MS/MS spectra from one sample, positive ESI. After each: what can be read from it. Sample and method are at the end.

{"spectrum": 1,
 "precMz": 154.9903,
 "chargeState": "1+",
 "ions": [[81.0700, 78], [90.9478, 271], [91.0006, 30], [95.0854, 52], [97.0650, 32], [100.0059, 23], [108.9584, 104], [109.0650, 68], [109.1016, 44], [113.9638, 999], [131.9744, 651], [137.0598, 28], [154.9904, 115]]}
Reads as iron adduct ion (FeC4H7N2O+). tR 9.9 min.

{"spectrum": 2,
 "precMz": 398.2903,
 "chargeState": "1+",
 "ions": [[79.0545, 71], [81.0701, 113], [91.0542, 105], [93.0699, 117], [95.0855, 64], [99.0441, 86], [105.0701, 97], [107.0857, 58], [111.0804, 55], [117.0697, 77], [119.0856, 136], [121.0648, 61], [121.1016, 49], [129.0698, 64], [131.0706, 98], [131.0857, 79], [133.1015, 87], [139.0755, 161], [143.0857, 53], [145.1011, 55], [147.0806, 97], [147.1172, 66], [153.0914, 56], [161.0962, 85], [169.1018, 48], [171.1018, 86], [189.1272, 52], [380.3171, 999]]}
Best ion formula, uncertain: C22H40NO5+. Much of the strong signal is not assigned to this ion. tR 10.0 min.

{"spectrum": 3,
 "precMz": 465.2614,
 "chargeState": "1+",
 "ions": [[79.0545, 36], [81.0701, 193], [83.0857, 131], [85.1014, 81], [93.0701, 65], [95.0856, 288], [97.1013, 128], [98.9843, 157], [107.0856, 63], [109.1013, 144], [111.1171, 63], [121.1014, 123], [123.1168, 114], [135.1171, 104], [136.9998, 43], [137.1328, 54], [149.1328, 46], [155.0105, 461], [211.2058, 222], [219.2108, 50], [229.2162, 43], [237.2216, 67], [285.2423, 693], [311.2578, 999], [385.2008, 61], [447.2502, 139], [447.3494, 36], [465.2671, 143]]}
Tentatively the lipid LPG 16:1 (C22H43O9P, [M+H-H2O]+). tR 10.0 min.
Assigned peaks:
  81.0701 C6H9+
  83.0857 C6H11+
  85.1014 C6H13+
  93.0701 C7H9+
  95.0856 C7H11+
  97.1013 C7H13+
  98.9843 H4O4P+
  107.0856 C8H11+
  109.1013 C8H13+
  111.1171 C8H15+
  121.1014 C9H13+
  123.1168 C9H15+
  135.1171 C10H15+
  136.9998 C3H6O4P+
  137.1328 C10H17+
  149.1328 C11H17+
  155.0105 C3H8O5P+
  211.2058 C14H27O+
  219.2108 C16H27+
  229.2162 C14H29O2+
  237.2216 C16H29O+
  285.2423 C17H33O3+
  311.2578 C19H35O3+
  447.2502 C22H40O7P+ (loss of H2O)
  465.2671 C22H42O8P+ (precursor)

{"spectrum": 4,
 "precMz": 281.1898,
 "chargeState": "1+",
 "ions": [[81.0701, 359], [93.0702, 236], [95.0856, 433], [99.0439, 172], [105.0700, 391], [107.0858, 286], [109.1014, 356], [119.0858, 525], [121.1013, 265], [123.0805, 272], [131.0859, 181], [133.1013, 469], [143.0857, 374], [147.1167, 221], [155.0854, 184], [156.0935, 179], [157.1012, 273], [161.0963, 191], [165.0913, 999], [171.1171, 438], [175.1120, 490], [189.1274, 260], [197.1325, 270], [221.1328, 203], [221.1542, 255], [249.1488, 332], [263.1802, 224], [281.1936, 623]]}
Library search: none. No formula scored well. Mass differences fit H2O to 263.1802. Small ions: 171.1171 C13H15+, 157.1012 C12H13+, 155.0854 C12H11+, 147.1167 C11H15+, 143.0857 C11H11+, 133.1013 C10H13+, 131.0859 C10H11+, 123.0805 C8H11O+, 121.1013 C9H13+, 119.0858 C9H11+, 109.1014 C8H13+, 107.0858 C8H11+, 105.0700 C8H9+, 95.0856 C7H11+, 93.0702 C7H9+, 81.0701 C6H9+. tR 10.0 min.

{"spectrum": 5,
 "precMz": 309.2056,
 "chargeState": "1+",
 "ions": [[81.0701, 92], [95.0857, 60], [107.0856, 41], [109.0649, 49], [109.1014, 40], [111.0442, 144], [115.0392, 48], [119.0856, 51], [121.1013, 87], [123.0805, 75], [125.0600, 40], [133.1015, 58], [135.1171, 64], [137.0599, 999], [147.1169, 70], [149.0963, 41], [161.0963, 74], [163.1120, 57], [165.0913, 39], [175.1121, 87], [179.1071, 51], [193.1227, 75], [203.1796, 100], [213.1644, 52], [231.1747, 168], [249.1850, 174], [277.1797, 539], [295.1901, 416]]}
C18H29O4+; most likely C18H28O4 as [M+H]+. No structure assigned. tR 10.0 min.
Assigned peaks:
  81.0701 C6H9+
  95.0857 C7H11+
  107.0856 C8H11+
  109.0649 C7H9O+
  109.1014 C8H13+
  111.0442 C6H7O2+
  115.0392 C5H7O3+
  119.0856 C9H11+
  121.1013 C9H13+
  123.0805 C8H11O+
  125.0600 C7H9O2+
  133.1015 C10H13+
  135.1171 C10H15+
  137.0599 C8H9O2+
  147.1169 C11H15+
  149.0963 C10H13O+
  161.0963 C11H13O+
  163.1120 C11H15O+
  175.1121 C12H15O+
  179.1071 C11H15O2+
  193.1227 C12H17O2+
  203.1796 C15H23+
  213.1644 C16H21+ (loss of C2H8O4)
  231.1747 C16H23O+ (loss of C2H6O3)
  249.1850 C16H25O2+ (loss of C2H4O2)
  277.1797 C17H25O3+ (loss of CH4O)
  295.1901 C17H27O4+ (loss of CH2)

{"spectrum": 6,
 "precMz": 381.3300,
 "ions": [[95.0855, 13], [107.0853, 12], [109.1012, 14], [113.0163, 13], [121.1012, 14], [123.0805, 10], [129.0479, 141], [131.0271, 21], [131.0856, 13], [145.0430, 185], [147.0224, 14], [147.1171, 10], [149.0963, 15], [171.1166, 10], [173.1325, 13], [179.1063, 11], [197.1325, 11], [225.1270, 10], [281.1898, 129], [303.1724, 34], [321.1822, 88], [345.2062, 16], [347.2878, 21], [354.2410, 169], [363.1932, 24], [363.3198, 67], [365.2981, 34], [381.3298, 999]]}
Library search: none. No formula scored well. Mass differences fit H2O to 363.3198. Small ions: 173.1325 C13H17+, 171.1166 C13H15+, 149.0963 C10H13O+, 147.1171 C11H15+, 131.0856 C10H11+, 123.0805 C8H11O+, 121.1012 C9H13+, 109.1012 C8H13+, 107.0853 C8H11+, 95.0855 C7H11+. tR 10.2 min.

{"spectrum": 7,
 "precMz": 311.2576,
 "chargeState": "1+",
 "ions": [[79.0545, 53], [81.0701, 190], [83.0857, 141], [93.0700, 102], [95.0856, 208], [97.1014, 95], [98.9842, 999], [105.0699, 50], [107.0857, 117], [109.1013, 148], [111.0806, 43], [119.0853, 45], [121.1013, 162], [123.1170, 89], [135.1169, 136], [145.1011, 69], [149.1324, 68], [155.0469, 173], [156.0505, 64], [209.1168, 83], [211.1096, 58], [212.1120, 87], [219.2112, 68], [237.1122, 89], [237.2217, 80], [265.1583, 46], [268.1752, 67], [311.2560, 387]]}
Best ion formula, uncertain: C19H35O3+. A better scan would help confirm this. tR 10.2 min.
Assigned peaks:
  79.0545 C6H7+
  81.0701 C6H9+
  83.0857 C6H11+
  93.0700 C7H9+
  95.0856 C7H11+
  97.1014 C7H13+
  105.0699 C8H9+
  107.0857 C8H11+
  109.1013 C8H13+
  111.0806 C7H11O+
  119.0853 C9H11+
  121.1013 C9H13+
  123.1170 C9H15+
  135.1169 C10H15+
  145.1011 C11H13+
  149.1324 C11H17+
  219.2112 C16H27+ (loss of C3H8O3)
  237.2217 C16H29O+ (loss of C3H6O2)
  311.2560 C19H35O3+ (precursor)

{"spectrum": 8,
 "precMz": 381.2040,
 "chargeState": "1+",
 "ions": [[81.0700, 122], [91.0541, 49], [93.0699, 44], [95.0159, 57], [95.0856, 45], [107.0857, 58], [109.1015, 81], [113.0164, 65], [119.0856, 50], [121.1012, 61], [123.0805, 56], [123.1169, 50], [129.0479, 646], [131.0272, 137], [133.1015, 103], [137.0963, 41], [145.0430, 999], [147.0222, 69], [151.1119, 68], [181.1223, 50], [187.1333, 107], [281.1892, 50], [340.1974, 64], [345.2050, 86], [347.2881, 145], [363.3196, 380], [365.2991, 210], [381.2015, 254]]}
Composition C22H30NaO4+; not identified further. A better scan would help confirm this. tR 10.2 min.

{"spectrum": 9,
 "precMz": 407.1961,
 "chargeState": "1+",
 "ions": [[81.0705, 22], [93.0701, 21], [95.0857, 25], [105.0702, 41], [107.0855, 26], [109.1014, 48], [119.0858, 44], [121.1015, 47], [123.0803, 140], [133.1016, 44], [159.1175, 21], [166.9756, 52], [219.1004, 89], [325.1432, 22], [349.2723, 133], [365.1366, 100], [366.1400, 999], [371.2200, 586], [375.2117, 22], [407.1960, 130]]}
C21H33ClNaO4+; most likely C21H33ClO4 as [M+Na]+. No structure assigned. tR 10.5 min.

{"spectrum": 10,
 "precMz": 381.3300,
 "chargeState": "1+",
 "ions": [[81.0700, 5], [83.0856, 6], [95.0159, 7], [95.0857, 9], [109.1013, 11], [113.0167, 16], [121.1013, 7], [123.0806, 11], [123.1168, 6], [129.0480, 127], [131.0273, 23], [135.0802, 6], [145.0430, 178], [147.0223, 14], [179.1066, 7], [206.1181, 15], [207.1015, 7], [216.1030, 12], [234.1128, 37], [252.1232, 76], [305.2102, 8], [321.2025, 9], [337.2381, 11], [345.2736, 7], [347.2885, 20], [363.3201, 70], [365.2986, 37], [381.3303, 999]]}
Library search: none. No formula scored well. Mass differences fit H2O to 363.3201. Small ions: 123.0806 C8H11O+, 109.1013 C8H13+, 95.0857 C7H11+. tR 10.6 min.

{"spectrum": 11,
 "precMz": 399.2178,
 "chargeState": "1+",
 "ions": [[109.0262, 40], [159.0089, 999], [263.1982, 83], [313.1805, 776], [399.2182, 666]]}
Best ion formula, uncertain: C19H36NaO5S+. tR 10.8 min.
Assigned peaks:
  109.0262 C4H6NaO2+
  159.0089 C4H8NaO3S+
  263.1982 C15H28NaO2+
  313.1805 C15H30NaO3S+ (loss of C4H6O2)
  399.2182 C19H36NaO5S+ (precursor)

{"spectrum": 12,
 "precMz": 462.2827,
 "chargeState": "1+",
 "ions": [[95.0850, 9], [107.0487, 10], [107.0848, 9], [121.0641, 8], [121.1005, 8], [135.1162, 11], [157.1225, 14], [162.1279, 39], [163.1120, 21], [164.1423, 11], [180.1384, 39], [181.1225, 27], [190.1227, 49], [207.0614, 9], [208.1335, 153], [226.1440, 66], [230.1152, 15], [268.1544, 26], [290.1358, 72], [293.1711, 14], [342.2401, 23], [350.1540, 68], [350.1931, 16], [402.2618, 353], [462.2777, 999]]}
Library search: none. No formula scored well. Mass differences fit C2H4O2 to 402.2618. Small ions: 163.1120 C11H15O+, 162.1279 C11H16N+. tR 10.8 min.

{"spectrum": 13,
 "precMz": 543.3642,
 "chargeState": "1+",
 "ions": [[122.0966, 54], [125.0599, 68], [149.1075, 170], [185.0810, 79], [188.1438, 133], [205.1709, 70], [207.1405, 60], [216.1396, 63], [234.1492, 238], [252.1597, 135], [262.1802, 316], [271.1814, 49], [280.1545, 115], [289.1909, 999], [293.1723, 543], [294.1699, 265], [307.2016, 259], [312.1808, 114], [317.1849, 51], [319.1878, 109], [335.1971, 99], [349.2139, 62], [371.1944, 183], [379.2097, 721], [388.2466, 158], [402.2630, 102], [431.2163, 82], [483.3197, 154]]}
Best ion formula, uncertain: C28H51N2O8+. A better scan would help confirm this. tR 10.9 min.
Assigned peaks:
  122.0966 C8H12N+
  125.0599 C7H9O2+
  149.1075 C9H13N2+
  185.0810 C9H13O4+
  188.1438 C13H18N+
  205.1709 C13H21N2+
  234.1492 C14H20NO2+
  252.1597 C14H22NO3+
  262.1802 C16H24NO2+
  271.1814 C17H23N2O+
  280.1545 C15H22NO4+
  289.1909 C17H25N2O2+
  293.1723 C12H25N2O6+
  294.1699 C16H24NO4+
  307.2016 C17H27N2O3+
  312.1808 C16H26NO5+
  319.1878 C14H27N2O6+
  371.1944 C18H29NO7+•
  379.2097 C16H31N2O8+
  483.3197 C26H45NO7+•

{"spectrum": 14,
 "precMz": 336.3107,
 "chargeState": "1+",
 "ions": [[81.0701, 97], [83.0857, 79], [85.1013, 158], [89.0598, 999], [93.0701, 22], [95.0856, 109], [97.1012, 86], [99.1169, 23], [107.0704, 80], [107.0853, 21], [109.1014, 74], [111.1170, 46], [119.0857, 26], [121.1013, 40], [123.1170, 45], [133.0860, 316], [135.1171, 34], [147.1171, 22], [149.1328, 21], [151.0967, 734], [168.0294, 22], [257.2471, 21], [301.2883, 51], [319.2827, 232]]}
Likely Triethylene Glycol Monododecyl Ether, CCCCCCCCCCCCOCCOCCOCCO or a close isomer (C18H38O4, [M+NH4]+). Likely class: Organooxygen compounds. tR 10.9 min.
Structure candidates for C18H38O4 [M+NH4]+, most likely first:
  Triethylene Glycol Monododecyl Ether, CCCCCCCCCCCCOCCOCCOCCO: 0.71
  2-[2-[2-(10-methylundecoxy)ethoxy]ethoxy]ethanol, CC(C)CCCCCCCCCOCCOCCOCCO: 0.06
  2-[2-[2-(3-methylundecoxy)ethoxy]ethoxy]ethanol, CCCCCCCCC(C)CCOCCOCCOCCO: 0.05
  2-[2-[2-(9-methylundecoxy)ethoxy]ethoxy]ethanol, CCC(C)CCCCCCCCOCCOCCOCCO: 0.04
  2-[2-[2-(5-methylundecoxy)ethoxy]ethoxy]ethanol, CCCCCCC(C)CCCCOCCOCCOCCO: 0.03
  not listed: 0.11
Assigned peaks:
  81.0701 C6H9+
  83.0857 C6H11+
  85.1013 C6H13+
  95.0856 C7H11+
  97.1012 C7H13+
  107.0704 C4H11O3+
  109.1014 C8H13+
  111.1170 C8H15+
  123.1170 C9H15+
  151.0967 C6H15O4+

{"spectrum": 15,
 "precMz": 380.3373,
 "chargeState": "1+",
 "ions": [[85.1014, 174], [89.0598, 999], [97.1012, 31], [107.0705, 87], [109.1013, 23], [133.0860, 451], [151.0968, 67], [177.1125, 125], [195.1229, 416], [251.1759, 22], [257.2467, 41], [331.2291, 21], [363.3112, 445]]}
Likely 3,6,9,12-Tetraoxatetracosan-1-ol, CCCCCCCCCCCCOCCOCCOCCOCCO or a close isomer (C20H42O5, [M+NH4]+). Likely class: Organooxygen compounds. tR 10.9 min.
Structure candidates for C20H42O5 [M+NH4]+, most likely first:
  3,6,9,12-Tetraoxatetracosan-1-ol, CCCCCCCCCCCCOCCOCCOCCOCCO: 0.83
  2-[2-[2-[2-(3-methylundecoxy)ethoxy]ethoxy]ethoxy]ethanol, CCCCCCCCC(C)CCOCCOCCOCCOCCO: 0.06
  not listed: 0.11
Assigned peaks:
  85.1014 C6H13+
  107.0705 C4H11O3+
  151.0968 C6H15O4+
  195.1229 C8H19O5+
  363.3112 C20H43O5+ (loss of NH3)

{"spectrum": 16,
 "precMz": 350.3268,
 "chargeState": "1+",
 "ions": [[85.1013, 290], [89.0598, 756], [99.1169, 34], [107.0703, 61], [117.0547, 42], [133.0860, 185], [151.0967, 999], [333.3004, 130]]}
Tentatively 2-[2-(2-tridecoxyethoxy)ethoxy]ethanol, CCCCCCCCCCCCCOCCOCCOCCO or a related isomer (C19H40O4, [M+NH4]+). Likely class: Organooxygen compounds. tR 11.0 min.
Structure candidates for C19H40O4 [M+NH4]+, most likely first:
  2-[2-(2-tridecoxyethoxy)ethoxy]ethanol, CCCCCCCCCCCCCOCCOCCOCCO: 0.57
  not listed: 0.43
Assigned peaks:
  85.1013 C6H13+
  107.0703 C4H11O3+
  117.0547 C5H9O3+
  151.0967 C6H15O4+
  333.3004 C19H41O4+ (loss of NH3)

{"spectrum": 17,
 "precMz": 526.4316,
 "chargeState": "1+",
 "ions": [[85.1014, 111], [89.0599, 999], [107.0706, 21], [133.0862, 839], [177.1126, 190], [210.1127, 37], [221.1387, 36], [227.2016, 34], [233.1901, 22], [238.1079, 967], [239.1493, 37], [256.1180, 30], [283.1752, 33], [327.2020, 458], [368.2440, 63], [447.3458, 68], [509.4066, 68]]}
C27H60NO8+; most likely C27H56O8 as [M+NH4]+. No structure assigned. Likely class: Organooxygen compounds. A better scan would help confirm this. tR 11.1 min.
Structure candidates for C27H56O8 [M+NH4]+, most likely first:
  CCCCCCCCCCCCCOCCOCCOCCOCCOCCOCCOCCO: 0.17
  CCCCCCCCCCCC(C)OCCOCCOCCOCCOCCOCCOCCO (in silico): 0.09
  not listed: 0.74
Assigned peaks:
  85.1014 C6H13+
  327.2020 C14H31O8+
  509.4066 C27H57O8+ (loss of NH3)

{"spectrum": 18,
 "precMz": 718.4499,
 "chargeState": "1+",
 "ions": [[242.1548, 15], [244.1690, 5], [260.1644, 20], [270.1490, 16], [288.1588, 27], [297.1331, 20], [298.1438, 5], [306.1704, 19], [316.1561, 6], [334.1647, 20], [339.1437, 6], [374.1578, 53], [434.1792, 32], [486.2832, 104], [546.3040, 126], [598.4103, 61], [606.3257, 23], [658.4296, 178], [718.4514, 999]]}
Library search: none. Formula candidates: C33H69NO13P+ (100% of fragment height); C38H65NNaO10+ (100% of fragment height). Mass differences fit C2H4O2 to 658.4296. tR 11.2 min.

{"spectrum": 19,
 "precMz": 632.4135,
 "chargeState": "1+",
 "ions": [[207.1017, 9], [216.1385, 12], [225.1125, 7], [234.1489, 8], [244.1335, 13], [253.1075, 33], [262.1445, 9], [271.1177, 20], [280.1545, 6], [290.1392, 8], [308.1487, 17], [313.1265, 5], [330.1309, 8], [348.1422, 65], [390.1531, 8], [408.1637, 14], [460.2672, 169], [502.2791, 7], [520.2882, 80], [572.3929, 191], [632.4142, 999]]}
Best ion formula, uncertain: C34H59NNaO8+. tR 11.2 min.
Assigned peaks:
  207.1017 C12H15O3+
  216.1385 C14H18NO+
  244.1335 C15H18NO2+
  253.1075 C13H17O5+
  262.1445 C15H20NO3+
  271.1177 C13H19O6+
  290.1392 C16H20NO4+
  308.1487 C16H22NO5+
  330.1309 C16H21NNaO5+
  348.1422 C16H23NNaO6+
  390.1531 C18H25NNaO7+
  408.1637 C18H27NNaO8+
  460.2672 C24H39NNaO6+
  520.2882 C26H43NNaO8+
  572.3929 C32H55NNaO6+ (loss of C2H4O2)
  632.4142 C34H59NNaO8+ (precursor)

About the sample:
Sample origin: Pseudo-nitzschia delicatissima
Mass spectrometer: Q-Exactive
Study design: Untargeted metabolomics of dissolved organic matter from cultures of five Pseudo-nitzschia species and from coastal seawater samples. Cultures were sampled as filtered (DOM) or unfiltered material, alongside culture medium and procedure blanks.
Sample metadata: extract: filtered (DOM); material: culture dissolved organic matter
Dataset: Pseudonitzschia Metabolomes
